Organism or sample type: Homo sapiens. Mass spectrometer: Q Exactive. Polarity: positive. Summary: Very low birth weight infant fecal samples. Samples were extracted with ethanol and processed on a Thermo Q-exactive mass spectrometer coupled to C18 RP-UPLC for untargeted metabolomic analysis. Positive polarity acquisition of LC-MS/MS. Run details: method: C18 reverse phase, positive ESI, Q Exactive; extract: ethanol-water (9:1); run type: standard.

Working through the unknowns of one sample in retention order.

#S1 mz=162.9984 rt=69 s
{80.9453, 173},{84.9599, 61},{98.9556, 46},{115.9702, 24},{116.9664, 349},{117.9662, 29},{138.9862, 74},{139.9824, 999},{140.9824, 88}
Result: Reads as inorganic or metal-containing ion. (p = 0.80)

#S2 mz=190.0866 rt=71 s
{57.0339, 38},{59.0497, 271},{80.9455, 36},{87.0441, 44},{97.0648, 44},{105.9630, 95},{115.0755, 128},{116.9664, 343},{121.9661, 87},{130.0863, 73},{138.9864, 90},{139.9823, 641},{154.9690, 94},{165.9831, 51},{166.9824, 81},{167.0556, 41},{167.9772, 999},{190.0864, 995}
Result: Reads as inorganic or metal-containing ion. (p = 0.80)

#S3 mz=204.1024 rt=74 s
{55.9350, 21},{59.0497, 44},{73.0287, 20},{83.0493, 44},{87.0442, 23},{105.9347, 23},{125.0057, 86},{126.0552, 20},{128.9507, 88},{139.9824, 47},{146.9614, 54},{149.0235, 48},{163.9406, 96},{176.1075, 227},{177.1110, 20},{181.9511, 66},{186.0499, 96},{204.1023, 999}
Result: Ion formula C12H14NO2+; adduct and structure open. A better scan would help confirm this.
